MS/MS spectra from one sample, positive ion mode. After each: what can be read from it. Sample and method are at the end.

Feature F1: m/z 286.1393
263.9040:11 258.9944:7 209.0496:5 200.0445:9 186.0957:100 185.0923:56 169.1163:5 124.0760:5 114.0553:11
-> Composition C12H20N3O5+; not identified further. Another ion of the same compound would help confirm this. Much of the strong signal is not assigned to this ion. Elutes at 1.2 min.

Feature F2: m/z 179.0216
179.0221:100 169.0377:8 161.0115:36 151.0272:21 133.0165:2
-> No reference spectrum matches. Formula candidates: C5H8ClN2O3+ (score 0.42, explains 70%). Losses from the precursor: H2O to 161.0115, CO to 151.0272. Elutes at 0.9 min.

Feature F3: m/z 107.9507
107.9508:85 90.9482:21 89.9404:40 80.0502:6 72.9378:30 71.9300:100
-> Reads as inorganic or metal-containing ion. Elutes at 0.8 min.

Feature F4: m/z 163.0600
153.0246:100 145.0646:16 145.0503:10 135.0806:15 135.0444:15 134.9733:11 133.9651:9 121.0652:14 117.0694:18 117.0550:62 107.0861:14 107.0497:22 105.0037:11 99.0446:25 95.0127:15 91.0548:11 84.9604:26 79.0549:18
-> Composition C6H11O5+; not identified further. Elutes at 0.8 min.

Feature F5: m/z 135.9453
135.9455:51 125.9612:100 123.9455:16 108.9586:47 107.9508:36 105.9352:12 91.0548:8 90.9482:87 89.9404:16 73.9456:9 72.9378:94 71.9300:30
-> Reads as inorganic or metal-containing ion. Elutes at 1.1 min.

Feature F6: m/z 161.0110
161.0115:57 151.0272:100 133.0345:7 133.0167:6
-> Best ion formula, uncertain: C6H6KN2O+. Another ion of the same compound would help confirm this. Much of the strong signal is not assigned to this ion. Elutes at 0.9 min.

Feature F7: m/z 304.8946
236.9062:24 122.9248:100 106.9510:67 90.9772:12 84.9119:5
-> Reads as inorganic or metal-containing ion. Elutes at 1.0 min.

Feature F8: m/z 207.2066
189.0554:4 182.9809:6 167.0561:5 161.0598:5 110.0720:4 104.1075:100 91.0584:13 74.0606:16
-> The ion at 104.1075 would be the monomer if this is a proton-bound dimer. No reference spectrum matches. No formula scored well. Fragments with one fitting formula: 104.1075 C5H14NO+. Possible markers: 104.1075 (choline). Elutes at 1.1 min.

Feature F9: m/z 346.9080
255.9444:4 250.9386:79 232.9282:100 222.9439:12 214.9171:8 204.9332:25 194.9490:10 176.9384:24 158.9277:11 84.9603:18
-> Reads as inorganic or metal-containing ion. Elutes at 0.9 min.

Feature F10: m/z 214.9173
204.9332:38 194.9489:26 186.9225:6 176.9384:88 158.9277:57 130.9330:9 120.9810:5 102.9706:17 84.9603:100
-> Reads as inorganic or metal-containing ion. Elutes at 0.9 min.

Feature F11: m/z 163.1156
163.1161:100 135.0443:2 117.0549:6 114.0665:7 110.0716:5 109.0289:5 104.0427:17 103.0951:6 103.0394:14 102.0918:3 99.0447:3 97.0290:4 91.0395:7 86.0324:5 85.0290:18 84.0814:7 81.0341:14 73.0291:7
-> Composition C7H16NO3+; not identified further. What was isolated is the M+1 isotope of that ion. Elutes at 1.1 min.

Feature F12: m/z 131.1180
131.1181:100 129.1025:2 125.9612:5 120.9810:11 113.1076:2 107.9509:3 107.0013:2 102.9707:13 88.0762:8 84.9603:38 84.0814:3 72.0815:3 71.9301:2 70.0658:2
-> Best ion formula, uncertain: C6H15N2O+. Elutes at 1.0 min.

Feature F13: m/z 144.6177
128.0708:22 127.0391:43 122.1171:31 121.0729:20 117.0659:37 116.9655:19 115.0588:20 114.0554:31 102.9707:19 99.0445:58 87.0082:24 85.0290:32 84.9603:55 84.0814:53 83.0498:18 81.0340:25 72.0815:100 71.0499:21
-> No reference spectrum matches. No formula scored well. Elutes at 1.1 min.

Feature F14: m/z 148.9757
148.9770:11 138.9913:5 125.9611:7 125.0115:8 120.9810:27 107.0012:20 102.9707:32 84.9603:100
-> Reads as inorganic or metal-containing ion. Elutes at 0.9 min.

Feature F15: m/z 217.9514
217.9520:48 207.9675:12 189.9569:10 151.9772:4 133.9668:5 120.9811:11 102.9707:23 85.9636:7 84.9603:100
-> Reads as inorganic or metal-containing ion. Elutes at 0.9 min.

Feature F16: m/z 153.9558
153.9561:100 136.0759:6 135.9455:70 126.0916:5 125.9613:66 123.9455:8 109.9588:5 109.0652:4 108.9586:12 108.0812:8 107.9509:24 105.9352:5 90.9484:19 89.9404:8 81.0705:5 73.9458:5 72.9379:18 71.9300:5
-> Probably not a sample metabolite as such: iron adduct ion, FeC2H5NO2Na+. Elutes at 0.8 min.

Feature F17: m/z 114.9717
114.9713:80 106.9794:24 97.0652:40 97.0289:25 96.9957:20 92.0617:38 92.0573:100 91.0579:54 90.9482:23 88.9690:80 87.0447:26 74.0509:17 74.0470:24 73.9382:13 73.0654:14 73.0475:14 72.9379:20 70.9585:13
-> Probably not a sample metabolite as such: iron adduct ion, FeC2H5NO+. Elutes at 0.8 min.

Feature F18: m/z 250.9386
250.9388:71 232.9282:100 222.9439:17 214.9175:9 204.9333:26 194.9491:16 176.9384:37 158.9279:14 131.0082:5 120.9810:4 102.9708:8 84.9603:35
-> Reads as inorganic or metal-containing ion. Elutes at 0.9 min.

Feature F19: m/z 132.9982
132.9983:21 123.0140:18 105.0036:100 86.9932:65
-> Probably not a sample metabolite as such: magnesium adduct ion, MgC2H5O5+. Elutes at 0.9 min.

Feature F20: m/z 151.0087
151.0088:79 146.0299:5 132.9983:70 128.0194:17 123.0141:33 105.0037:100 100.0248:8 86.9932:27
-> Probably not a sample metabolite as such: magnesium adduct ion, MgC3H6NO3Na+. Elutes at 0.9 min.

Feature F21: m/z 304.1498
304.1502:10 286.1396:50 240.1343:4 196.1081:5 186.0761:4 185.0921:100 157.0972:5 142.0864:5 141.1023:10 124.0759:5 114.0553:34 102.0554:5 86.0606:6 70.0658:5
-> Likely Nicotianamine, NC(CCNC(CCN1CCC1C(=O)O)C(=O)O)C(=O)O (C12H21N3O6, [M+H]+). Likely class: Carboxylic acids and derivatives. Elutes at 1.1 min.
Chance of each structure for C12H21N3O6 [M+H]+: Nicotianamine, NC(CCNC(CCN1CCC1C(=O)O)C(=O)O)C(=O)O 0.76; not listed 0.24
Peak assignments: m/z 70.0658 C4H8N+; m/z 86.0606 C4H8NO+; m/z 102.0554 C4H8NO2+; m/z 114.0553 C5H8NO2+ (piece *CN1CCC1C(=O)O); m/z 124.0759 C7H10NO+; m/z 141.1023 C7H13N2O+; m/z 142.0864 C7H12NO2+; m/z 157.0972 C7H13N2O2+; m/z 185.0921 C8H13N2O3+; m/z 186.0761 C8H12NO4+ (piece *C(CCN1CCC1C(=O)O)C(=O)O); m/z 196.1081 C9H14N3O2+; m/z 240.1343 C11H18N3O3+ (CH2O2 + H2O lost); m/z 304.1502 C12H22N3O6+ (precursor)

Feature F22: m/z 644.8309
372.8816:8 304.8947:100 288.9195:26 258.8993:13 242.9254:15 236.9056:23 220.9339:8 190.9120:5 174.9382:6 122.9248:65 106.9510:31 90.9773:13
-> Reads as inorganic or metal-containing ion. Elutes at 1.0 min.

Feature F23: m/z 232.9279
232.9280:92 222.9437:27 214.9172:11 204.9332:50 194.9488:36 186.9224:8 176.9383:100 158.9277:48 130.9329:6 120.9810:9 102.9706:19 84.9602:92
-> Reads as inorganic or metal-containing ion. Elutes at 0.9 min.

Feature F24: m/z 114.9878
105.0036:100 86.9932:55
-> Probably not a sample metabolite as such: magnesium adduct ion, MgC2H3O4+. Elutes at 0.9 min.

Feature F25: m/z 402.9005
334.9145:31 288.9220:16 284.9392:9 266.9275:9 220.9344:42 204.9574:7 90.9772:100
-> Reads as inorganic or metal-containing ion. Elutes at 1.0 min.

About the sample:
Study organism: Streptomyces
Instrument: Q Exactive
Study design: Streptomyces species, including clavulanic acid producers, were grown on solid media and extracted with methanol (M) or PBS. Extracts were compared by untargeted LC-MS/MS to link metabolites to biosynthetic gene clusters. Runs include overexpression and knockout strains versus wild type, several media, environmental samples, media controls and blanks.
Study: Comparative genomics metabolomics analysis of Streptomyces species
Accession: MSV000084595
